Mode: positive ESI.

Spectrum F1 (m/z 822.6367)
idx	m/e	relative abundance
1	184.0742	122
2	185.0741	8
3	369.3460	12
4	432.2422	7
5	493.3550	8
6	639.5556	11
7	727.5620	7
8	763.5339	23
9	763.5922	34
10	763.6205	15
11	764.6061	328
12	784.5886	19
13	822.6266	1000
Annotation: Probably PC O-40:5, C48H88NO7P, as [M+H]+. RT = 7.2 min.
Annotated peaks: 764.6061 C46H85O6P+•; 763.5922 C45H82NO6P+•; 184.0742 C5H15NO4P+

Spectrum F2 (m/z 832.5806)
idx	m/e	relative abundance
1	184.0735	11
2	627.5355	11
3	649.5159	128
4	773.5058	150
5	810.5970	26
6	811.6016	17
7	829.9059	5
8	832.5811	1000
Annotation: The ion is C46H84NNaO8P+. This ion alone may not settle the call. RT = 6.9 min

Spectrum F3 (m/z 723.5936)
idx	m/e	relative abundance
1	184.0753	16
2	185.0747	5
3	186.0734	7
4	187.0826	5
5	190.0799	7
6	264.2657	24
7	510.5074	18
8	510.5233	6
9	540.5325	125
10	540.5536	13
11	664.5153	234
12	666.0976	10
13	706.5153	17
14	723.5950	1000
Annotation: Ion formula probably C45H79N4OS+. This scan alone may not settle the call. RT = 6.2 min

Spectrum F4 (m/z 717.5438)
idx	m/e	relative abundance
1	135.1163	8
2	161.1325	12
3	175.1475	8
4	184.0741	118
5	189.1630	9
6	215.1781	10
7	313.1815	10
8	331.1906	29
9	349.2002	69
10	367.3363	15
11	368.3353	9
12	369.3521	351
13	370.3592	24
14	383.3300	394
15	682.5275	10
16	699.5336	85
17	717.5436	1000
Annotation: Losses from the precursor: H2O to 699.5336. Tentative formulas, best first: C42H73N2O7+ (92% of fragment height); C45H74NaO5+ (95% of fragment height). RT = 7.0 min

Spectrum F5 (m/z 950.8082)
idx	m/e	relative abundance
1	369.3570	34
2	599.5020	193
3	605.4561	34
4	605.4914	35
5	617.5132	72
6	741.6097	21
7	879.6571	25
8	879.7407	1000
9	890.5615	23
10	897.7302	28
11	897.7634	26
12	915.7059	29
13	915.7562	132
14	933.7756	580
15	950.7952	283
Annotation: Ion formula probably C57H108NO9+. RT = 6.6 min.
Annotated peaks: 950.7952 C57H108NO9+ precursor; 933.7756 C57H105O9+ (NH3 lost); 879.7407 C57H99O6+ (H9NO3 lost); 617.5132 C39H69O5+

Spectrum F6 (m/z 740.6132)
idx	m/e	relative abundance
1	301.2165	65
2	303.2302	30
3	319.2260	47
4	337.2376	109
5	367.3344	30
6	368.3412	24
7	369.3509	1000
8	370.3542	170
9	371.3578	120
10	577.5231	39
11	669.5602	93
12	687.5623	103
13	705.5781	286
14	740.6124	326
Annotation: Likely formula C47H78O5 ([M+NH4]+, ion C47H82NO5+). RT = 7.2 min.
Annotated peaks: 740.6124 C47H82NO5+ precursor; 669.5602 C47H73O2+ (H9NO3 lost); 369.3509 C27H45+; 337.2376 C20H33O4+; 319.2260 C20H31O3+; 301.2165 C20H29O2+
Candidates for C47H78O5 [M+NH4]+, with the chance of each: CCCCCC(O)C=CC1C(O)CC(=O)C1CCCCCCC(=O)OC1CCC2(C)C(=CCC3C2CCC2(C)C(C(C)CCCC(C)C)CCC32)C1: 0.30; other: 0.70

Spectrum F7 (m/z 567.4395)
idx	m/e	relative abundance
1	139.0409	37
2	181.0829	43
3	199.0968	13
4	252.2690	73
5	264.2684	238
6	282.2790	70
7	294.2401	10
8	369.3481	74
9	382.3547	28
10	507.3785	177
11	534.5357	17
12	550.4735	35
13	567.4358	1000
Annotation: Ion formula probably C35H60NaO4+. This ion alone may not settle the call. RT = 7.1 min

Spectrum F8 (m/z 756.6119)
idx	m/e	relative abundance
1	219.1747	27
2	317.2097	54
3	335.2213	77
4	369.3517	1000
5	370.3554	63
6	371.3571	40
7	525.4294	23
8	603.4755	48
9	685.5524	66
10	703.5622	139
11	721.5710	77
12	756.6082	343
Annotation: Tentatively CCCCCC(O)C=CC1C(O)CC(O)C1CC(=O)CCCCC(=O)OC1CCC2(C)C(=CCC3C2CCC2(C)C(C(C)CCCC(C)C)CCC32)C1 (C47H78O6, [M+NH4]+). RT = 6.9 min.
Annotated peaks: 756.6082 C47H82NO6+ precursor; 369.3517 C27H45+; 335.2213 C20H31O4+
Candidates for C47H78O6 [M+NH4]+, with the chance of each: CCCCCC(O)C=CC1C(O)CC(O)C1CC(=O)CCCCC(=O)OC1CCC2(C)C(=CCC3C2CCC2(C)C(C(C)CCCC(C)C)CCC32)C1: 0.56; CCCCCC(O)C=CC1OC(O)CC(O)C1CC=CCCCC(=O)OC1CCC2(C)C(=CCC3C2CCC2(C)C(C(C)CCCC(C)C)CCC32)C1: 0.25; other: 0.19

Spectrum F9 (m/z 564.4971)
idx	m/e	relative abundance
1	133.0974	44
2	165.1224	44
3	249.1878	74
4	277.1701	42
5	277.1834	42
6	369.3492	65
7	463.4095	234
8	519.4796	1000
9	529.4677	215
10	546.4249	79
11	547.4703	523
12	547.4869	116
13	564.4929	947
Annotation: Losses from the precursor: NH3 to 547.4703, CH3NO to 519.4796. RT = 6.2 min

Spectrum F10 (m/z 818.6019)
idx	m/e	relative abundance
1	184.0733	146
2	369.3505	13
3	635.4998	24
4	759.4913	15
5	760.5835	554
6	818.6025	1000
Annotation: Ion formula probably C48H85NO7P+. This scan alone may not settle the call. RT = 6.7 min

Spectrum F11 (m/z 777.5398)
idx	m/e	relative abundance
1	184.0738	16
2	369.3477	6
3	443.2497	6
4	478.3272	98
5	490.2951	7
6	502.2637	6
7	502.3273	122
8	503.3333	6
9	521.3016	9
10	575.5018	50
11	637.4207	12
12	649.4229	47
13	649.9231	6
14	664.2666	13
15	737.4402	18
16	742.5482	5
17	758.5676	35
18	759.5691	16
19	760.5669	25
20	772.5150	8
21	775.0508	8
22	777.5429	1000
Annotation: Ion formula probably C43H79NaO8P+. This ion alone may not settle the call. RT = 6.3 min

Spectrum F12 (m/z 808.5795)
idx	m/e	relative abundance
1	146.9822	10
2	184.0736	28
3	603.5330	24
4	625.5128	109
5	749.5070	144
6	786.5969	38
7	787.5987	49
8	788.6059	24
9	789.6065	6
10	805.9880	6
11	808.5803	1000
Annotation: Ion formula probably C44H84NNaO8P+. RT = 7.0 min.
Annotated peaks: 808.5803 C44H84NNaO8P+ precursor; 749.5070 C41H75NaO8P+ (C3H9N lost); 146.9822 C2H5NaO4P+

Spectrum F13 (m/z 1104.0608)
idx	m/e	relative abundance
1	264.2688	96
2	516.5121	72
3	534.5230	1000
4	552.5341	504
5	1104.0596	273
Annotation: Ion formula probably C70H139N2O6+. Some main peaks are unassigned, so the spectrum may be mixed. RT = 7.2 min

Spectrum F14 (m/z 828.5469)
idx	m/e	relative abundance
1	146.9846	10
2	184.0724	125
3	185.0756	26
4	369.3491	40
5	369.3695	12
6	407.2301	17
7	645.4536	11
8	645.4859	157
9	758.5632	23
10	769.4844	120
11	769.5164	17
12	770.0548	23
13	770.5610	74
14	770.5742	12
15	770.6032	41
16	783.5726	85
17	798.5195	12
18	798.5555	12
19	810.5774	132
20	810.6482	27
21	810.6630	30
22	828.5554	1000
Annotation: Ion formula probably C46H80NNaO8P+. This scan alone may not settle the call. RT = 6.2 min

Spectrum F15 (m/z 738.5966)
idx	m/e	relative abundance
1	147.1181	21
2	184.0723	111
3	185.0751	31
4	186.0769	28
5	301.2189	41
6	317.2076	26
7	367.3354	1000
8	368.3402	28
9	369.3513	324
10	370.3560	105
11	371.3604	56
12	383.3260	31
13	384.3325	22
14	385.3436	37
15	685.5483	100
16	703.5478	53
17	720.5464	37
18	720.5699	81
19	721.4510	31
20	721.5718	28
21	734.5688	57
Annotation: Ion formula probably C47H80NO5+. RT = 6.6 min.
Annotated peaks: 369.3513 C27H45+; 367.3354 C27H43+; 184.0723 C9H12O4+•
Candidates for C47H76O5 [M+NH4]+, with the chance of each: CCCCCC(O)C=CC1C(=O)CC(O)C1CC=CCCCC(=O)OC1CCC2(C)C(=CCC3C2CCC2(C)C(C(C)CCCC(C)C)CCC32)C1: 0.22; other: 0.78

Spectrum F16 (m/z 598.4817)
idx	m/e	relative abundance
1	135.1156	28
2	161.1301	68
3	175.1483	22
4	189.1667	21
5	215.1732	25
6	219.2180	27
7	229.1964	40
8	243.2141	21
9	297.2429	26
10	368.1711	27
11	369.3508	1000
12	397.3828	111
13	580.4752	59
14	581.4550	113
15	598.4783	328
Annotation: Tentatively the lipid CE 11:3;O2 (C38H60O4, [M+NH4]+). RT = 6.2 min.
Annotated peaks: 598.4783 C38H64NO4+ precursor; 581.4550 C38H61O4+ (NH3 lost); 580.4752 C38H62NO3+ (H2O lost); 397.3828 C29H49+; 369.3508 C27H45+; 229.1964 C17H25+

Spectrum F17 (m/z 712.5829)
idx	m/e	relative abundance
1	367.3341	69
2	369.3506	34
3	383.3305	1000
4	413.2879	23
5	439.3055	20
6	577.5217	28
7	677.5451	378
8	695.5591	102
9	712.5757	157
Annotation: Losses from the precursor: NH3 to 695.5591. Tentative formulas, best first: C40H78N3O7+ (100% of fragment height). RT = 6.7 min

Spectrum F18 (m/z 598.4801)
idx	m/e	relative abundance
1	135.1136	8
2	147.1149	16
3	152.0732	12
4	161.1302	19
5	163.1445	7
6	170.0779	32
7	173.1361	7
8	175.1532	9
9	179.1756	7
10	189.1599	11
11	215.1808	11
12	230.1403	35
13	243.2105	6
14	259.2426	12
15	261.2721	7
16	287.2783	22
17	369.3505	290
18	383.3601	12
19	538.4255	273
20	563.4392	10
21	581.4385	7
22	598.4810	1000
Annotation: Ion formula probably C38H64NO4+. This ion alone may not settle the call. RT = 6.5 min.
Annotated peaks: 598.4810 C38H64NO4+ precursor; 538.4255 C35H56NO3+ (C3H8O lost); 369.3505 C27H45+; 259.2426 C19H31+; 230.1403 C11H20NO4+

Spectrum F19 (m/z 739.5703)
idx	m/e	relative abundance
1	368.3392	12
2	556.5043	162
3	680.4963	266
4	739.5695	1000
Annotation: Likely formula C40H81N2O6P ([M+Na]+, ion C40H81N2NaO6P+). RT = 6.2 min.
Annotated peaks: 739.5695 C40H81N2NaO6P+ precursor; 680.4963 C37H72NNaO6P+ (C3H9N lost)

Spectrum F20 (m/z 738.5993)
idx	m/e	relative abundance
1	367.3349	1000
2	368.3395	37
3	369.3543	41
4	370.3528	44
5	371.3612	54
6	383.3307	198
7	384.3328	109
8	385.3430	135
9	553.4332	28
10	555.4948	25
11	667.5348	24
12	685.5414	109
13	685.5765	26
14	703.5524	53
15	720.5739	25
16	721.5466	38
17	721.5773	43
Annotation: Ion formula probably C47H80NO5+. RT = 6.2 min.
Annotated peaks: 721.5773 C47H77O5+ (NH3 lost); 383.3307 C27H43O+; 369.3543 C27H45+; 367.3349 C27H43+
Candidates for C47H76O5 [M+NH4]+, with the chance of each: CCCCCC(O)C=CC1C(=O)CC(O)C1CC=CCCCC(=O)OC1CCC2(C)C(=CCC3C2CCC2(C)C(C(C)CCCC(C)C)CCC32)C1: 0.22; other: 0.78

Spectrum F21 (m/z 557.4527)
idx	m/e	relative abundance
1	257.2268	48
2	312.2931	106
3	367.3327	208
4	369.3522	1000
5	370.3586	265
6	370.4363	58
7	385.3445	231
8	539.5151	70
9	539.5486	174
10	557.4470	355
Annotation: Ion formula probably C36H61O4+. This scan alone may not settle the call. RT = 6.6 min.
Annotated peaks: 370.3586 C27H46+•; 369.3522 C27H45+; 257.2268 C19H29+

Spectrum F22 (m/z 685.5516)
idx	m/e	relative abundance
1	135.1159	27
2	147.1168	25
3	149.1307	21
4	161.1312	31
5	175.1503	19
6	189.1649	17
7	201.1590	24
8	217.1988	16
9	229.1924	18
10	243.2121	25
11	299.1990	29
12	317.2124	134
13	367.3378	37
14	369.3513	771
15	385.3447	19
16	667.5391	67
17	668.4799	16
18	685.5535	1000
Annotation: Ion formula probably C47H73O3+. RT = 7.1 min.
Annotated peaks: 685.5535 C47H73O3+ precursor; 369.3513 C27H45+; 367.3378 C27H43+; 317.2124 C20H29O3+
Candidates, with the chance of each: CCCCCC(O)C=CC1C(=O)C=CC1CC=CCCCC(=O)OC1CCC2(C)C(=CCC3C2CCC2(C)C(C(C)CCCC(C)C)CCC32)C1 as [M+H-H2O]+: 0.12; CCCCCC=CC=C1C(=O)C=CC1CC=CCCCC(=O)OC1CCC2(C)C(=CCC3C2CCC2(C)C(C(C)CCCC(C)C)CCC32)C1 as [M+H]+ (in silico): 0.05; CCCCCC(O)C=CC1C(O)CC(=O)C1CC=CCCCC(=O)OC1CCC2(C)C(=CCC3C2CCC2(C)C(C(C)CCCC(C)C)CCC32)C1 as [M+H-2H2O]+: 0.05; other: 0.78

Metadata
Source: Rattus norvegicus
Method: reversed phase LC-QTOF
Genotype: high capacity runner
Time: 52 weeks of diet
Treatment: caloric restriction 40%
Material: plasma
Feeding state: Fast
Data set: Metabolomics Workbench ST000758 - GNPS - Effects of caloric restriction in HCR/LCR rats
